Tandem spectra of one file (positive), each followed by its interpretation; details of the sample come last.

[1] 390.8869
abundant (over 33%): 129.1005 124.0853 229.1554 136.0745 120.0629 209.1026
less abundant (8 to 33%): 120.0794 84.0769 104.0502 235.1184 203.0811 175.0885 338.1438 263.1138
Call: Low-mass fragments fit 124.0853 C6H10N3+, 120.0794 C8H10N+. Commonly read as 120.0794 (phenylalanine immonium), though other structures fit. Observed at 196 s.

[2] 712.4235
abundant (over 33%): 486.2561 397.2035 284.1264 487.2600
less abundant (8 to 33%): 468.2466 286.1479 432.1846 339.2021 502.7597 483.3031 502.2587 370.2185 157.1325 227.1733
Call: C33H58N7O10+; most likely C33H57N7O10 as [M+H]+. No structure assigned. A better scan would help confirm this. Observed at 220 s.
Peak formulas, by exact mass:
157.1325 C8H17N2O+
227.1733 C12H23N2O2+
284.1264 C17H18NO3+
432.1846 C19H30NO10+

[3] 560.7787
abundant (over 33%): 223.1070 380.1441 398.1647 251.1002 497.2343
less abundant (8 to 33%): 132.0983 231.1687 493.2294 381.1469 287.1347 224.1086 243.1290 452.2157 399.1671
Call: Unknown. Observed at 239 s.

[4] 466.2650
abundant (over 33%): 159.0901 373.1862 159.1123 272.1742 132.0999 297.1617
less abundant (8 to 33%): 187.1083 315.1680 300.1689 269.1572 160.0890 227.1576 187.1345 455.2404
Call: Low-mass fragments fit 159.0901 C10H11N2+. Commonly read as 159.0901 (tryptophan immonium), though other structures fit. Observed at 265 s.

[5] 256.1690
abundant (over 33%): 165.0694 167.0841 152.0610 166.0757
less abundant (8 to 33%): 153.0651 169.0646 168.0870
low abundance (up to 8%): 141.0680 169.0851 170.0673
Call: Ion formula C17H22NO+; adduct and structure open. Likely class: Benzene and substituted derivatives. Observed at 267 s.
Peak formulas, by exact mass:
141.0680 C11H9+
152.0610 C12H8+•
167.0841 C13H11+ (loss of C4H11NO)

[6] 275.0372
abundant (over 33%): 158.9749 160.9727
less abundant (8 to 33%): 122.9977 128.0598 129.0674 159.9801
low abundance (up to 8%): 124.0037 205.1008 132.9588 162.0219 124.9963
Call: Best ion formula, uncertain: C16H13Cl2+. Observed at 296 s.
Peak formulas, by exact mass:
122.9977 C7H4Cl+
132.9588 C5H3Cl2+
158.9749 C7H5Cl2+
205.1008 C16H13+ (loss of Cl2)

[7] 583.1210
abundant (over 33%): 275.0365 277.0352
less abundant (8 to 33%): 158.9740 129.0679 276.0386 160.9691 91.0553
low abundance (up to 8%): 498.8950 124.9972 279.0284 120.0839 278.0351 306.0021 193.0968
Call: Best ion formula, uncertain: C26H29Cl2N2O9+. Observed at 307 s.
Chance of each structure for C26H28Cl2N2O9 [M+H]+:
CN(C(=O)OC1OC(C(=O)NCC(=O)O)C(O)C(O)C1O)C1CCC(c2ccc(Cl)c(Cl)c2)c2ccccc21 (in silico), p=13%
none of these, p=87%
Peak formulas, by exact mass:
124.9972 C4HN2O3+
129.0679 C10H9+
158.9740 C7H5Cl2+
278.0351 C17H9ClNO+

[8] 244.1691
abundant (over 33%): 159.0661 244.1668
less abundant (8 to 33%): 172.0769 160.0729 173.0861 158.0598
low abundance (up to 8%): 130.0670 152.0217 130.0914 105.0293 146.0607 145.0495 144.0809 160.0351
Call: C16H22NO+; most likely C16H21NO as [M+H]+. No structure assigned. A better scan would help confirm this. Observed at 321 s.
Chance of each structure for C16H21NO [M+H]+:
HHQ, CCCCCCCc1cc(=O)c2ccccc2[nH]1, p=26%
2-(5-methylhexyl)-1H-quinolin-4-one, CC(C)CCCCc1cc(=O)c2ccccc2[nH]1, p=7%
none of these, p=67%
Peak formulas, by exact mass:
159.0661 C10H9NO+•
244.1668 C16H22NO+ (precursor)

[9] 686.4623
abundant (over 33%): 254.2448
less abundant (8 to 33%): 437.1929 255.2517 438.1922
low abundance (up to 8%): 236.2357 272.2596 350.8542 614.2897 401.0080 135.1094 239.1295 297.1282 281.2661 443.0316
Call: Best ion formula, uncertain: C34H64N5O9+. A better scan would help confirm this. Observed at 357 s.
Peak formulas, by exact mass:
236.2357 C16H30N+
254.2448 C16H32NO+
255.2517 C14H31N4+

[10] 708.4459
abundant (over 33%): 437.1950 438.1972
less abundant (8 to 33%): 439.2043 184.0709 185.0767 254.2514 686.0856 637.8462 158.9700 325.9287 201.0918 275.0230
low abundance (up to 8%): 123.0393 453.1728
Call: Best ion formula, uncertain: C34H63N5NaO9+. Another ion of the same compound would help confirm this. Observed at 357 s.
Peak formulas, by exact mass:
123.0393 C2H7N2O4+
185.0767 C7H14NaO4+
437.1950 C18H30N4NaO7+

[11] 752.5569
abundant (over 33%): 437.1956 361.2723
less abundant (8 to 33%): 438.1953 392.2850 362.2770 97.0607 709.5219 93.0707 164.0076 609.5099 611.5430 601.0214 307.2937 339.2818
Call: Best ion formula, uncertain: C43H79NO7P+. Much of the strong signal is not assigned to this ion. Observed at 361 s.

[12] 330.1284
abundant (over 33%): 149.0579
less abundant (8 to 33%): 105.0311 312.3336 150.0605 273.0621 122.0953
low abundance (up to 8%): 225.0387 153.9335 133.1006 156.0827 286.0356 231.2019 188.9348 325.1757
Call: Low-mass fragments fit 133.1006 C10H13+, 122.0953 C8H12N+. Observed at 373 s.

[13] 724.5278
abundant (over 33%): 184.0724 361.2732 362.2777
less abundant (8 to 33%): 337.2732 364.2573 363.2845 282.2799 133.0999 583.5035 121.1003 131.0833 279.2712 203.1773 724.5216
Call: Best ion formula, uncertain: C41H75NO7P+. Likely class: Glycerophospholipids. Observed at 397 s.
Peak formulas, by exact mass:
121.1003 C9H13+
131.0833 C10H11+
133.0999 C10H13+
203.1773 C15H23+
362.2777 C19H41NO3P+
363.2845 C23H39O3+
364.2573 C18H39NO4P+
583.5035 C39H67O3+
724.5216 C41H75NO7P+ (precursor)

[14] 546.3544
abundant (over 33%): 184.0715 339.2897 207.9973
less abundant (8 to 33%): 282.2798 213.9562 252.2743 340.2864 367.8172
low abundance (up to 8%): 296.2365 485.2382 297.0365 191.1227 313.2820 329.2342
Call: C28H53NO7P+; most likely C28H52NO7P as [M+H]+. No structure assigned. Likely class: Glycerophospholipids. Observed at 400 s.
Peak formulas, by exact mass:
207.9973 C5H7NO6P+
296.2365 C21H30N+

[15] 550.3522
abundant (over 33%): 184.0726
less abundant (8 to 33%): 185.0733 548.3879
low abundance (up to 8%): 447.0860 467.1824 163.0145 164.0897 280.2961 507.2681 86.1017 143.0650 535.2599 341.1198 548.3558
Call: C27H53NO8P+; most likely C27H52NO8P as [M+H]+. No structure assigned. A better scan would help confirm this. Observed at 429 s.
Peak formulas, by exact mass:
163.0145 C5H8O4P+
164.0897 C6H14NO4+
280.2961 C19H38N+

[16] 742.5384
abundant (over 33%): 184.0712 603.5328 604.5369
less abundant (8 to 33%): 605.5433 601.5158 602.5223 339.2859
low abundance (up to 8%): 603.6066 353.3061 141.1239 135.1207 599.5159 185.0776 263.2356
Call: Ion formula C41H77NO8P+; adduct and structure open. Likely class: Glycerophospholipids. A better scan would help confirm this. Observed at 433 s.
Peak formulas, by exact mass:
263.2356 C18H31O+
339.2859 C21H39O3+
601.5158 C39H69O4+
602.5223 C35H73NO4P+
603.5328 C39H71O4+
605.5433 C39H73O4+

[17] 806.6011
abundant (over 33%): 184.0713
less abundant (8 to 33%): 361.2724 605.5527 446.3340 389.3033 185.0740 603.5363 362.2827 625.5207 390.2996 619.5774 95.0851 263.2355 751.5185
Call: Best ion formula, uncertain: C47H85NO7P+. Observed at 438 s.
Peak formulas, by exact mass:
95.0851 C7H11+
263.2355 C18H31O+
361.2724 C23H37O3+
362.2827 C26H36N+
389.3033 C25H41O3+
390.2996 C24H40NO3+
446.3340 C24H49NO4P+

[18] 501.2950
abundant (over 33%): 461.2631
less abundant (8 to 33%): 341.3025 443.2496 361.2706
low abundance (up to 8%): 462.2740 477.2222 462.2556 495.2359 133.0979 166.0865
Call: Candidate ion formulas, none certain: C24H47NaO7P+ (score 0.09, explains 73%). Observed at 441 s.

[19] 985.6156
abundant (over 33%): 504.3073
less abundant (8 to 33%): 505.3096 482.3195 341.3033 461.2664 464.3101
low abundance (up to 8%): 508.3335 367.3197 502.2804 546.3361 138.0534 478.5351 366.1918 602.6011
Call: Best ion formula, uncertain: C56H89O14+. A better scan would help confirm this. Observed at 442 s.
Peak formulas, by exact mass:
341.3033 C21H41O3+
367.3197 C23H43O3+
461.2664 C30H37O4+
464.3101 C27H44O6+•
482.3195 C27H46O7+•
504.3073 C29H44O7+•

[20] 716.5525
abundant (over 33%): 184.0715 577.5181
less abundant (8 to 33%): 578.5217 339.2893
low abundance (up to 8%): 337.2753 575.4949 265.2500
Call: C40H79NO7P+; most likely C40H78NO7P as [M+H]+. No structure assigned. Likely class: Glycerophospholipids. Observed at 478 s.
Peak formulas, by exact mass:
339.2893 C24H37N+•
575.4949 C37H67O4+
577.5181 C37H69O4+

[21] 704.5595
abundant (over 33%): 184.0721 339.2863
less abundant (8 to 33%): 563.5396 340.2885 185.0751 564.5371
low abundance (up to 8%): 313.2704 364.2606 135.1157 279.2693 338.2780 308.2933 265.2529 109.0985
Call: Best ion formula, uncertain: C39H79NO7P+. Likely class: Glycerophospholipids. Observed at 480 s.
Peak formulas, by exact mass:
135.1157 C10H15+
313.2704 C19H37O3+
339.2863 C21H39O3+
364.2606 C25H34NO+

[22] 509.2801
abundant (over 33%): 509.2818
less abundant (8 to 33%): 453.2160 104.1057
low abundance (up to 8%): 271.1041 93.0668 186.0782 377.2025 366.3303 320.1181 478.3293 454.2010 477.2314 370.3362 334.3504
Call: Neutral losses: C4H8 to 453.2160. Low-mass fragments fit 104.1057 C5H14NO+. Commonly read as 104.1057 (choline), though other structures fit. Observed at 490 s.

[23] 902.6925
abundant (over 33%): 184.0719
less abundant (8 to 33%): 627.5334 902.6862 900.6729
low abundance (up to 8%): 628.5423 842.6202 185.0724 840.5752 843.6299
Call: Best ion formula, uncertain: C54H97NO7P+. Observed at 526 s.
Peak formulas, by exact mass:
627.5334 C41H71O4+
902.6862 C54H97NO7P+ (precursor)

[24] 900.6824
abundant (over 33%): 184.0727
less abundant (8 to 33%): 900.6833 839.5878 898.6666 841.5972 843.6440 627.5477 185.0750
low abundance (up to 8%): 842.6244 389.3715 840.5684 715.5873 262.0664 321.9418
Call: Best ion formula, uncertain: C54H95NO7P+. A better scan would help confirm this. Observed at 536 s.
Peak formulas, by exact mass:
841.5972 C51H86O7P+ (loss of C3H9N)
900.6833 C54H95NO7P+ (precursor)

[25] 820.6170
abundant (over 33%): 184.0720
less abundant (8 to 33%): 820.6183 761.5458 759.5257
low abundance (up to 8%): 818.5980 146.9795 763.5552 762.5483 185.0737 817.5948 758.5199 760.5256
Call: C48H87NO7P+; most likely C48H86NO7P as [M+H]+. No structure assigned. Likely class: Glycerophospholipids. A better scan would help confirm this. Observed at 543 s.
Peak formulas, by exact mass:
761.5458 C45H78O7P+ (loss of C3H9N)
763.5552 C45H80O7P+ (loss of C3H7N)
820.6183 C48H87NO7P+ (precursor)

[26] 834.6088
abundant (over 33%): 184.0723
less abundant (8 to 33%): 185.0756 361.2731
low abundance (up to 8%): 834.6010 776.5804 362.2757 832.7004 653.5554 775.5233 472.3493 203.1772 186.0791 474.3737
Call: Best ion formula, uncertain: C47H90KNO6P+. Another ion of the same compound would help confirm this. Observed at 548 s.

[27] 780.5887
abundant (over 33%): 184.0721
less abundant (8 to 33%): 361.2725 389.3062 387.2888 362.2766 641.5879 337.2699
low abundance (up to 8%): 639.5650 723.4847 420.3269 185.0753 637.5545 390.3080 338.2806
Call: Best ion formula, uncertain: C45H83NO7P+. Likely class: Glycerophospholipids. Observed at 550 s.
Peak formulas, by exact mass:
337.2699 C21H37O3+
361.2725 C23H37O3+
389.3062 C28H39N+•
639.5650 C43H75O3+

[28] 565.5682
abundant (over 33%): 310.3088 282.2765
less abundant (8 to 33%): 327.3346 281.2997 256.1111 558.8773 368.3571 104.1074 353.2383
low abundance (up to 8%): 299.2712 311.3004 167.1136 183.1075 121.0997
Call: [M+H]+ of C36H72N2O2; a weak lead is N-[2-(hexadecanoylamino)ethyl]octadecanamide, CCCCCCCCCCCCCCCCCC(=O)NCCNC(=O)CCCCCCCCCCCCCCC or something close to it. A better scan would help confirm this. Observed at 552 s.
Chance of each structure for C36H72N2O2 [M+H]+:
N-[2-(hexadecanoylamino)ethyl]octadecanamide, CCCCCCCCCCCCCCCCCC(=O)NCCNC(=O)CCCCCCCCCCCCCCC, p=66%
none of these, p=34%
Peak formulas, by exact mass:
121.0997 C9H13+
282.2765 C18H36NO+
299.2712 C22H35+
310.3088 C20H40NO+
327.3346 C20H43N2O+

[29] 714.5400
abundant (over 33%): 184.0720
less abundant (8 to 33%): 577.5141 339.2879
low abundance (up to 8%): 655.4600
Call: Best ion formula, uncertain: C38H78NNaO7P+. Another ion of the same compound would help confirm this. Observed at 558 s.
Peak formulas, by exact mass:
339.2879 C21H39O3+
655.4600 C35H69NaO7P+ (loss of C3H9N)

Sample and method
Source: Homo sapiens
Acquired on: maXis
Study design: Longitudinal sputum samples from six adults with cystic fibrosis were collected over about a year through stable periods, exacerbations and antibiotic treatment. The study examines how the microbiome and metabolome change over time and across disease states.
Material: sputum
Clinical group: cystic fibrosis
Method: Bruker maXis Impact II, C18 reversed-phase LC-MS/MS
Extract: ethyl acetate and methanol
Dataset: Longitudinal CF Sputum Samples
MassIVE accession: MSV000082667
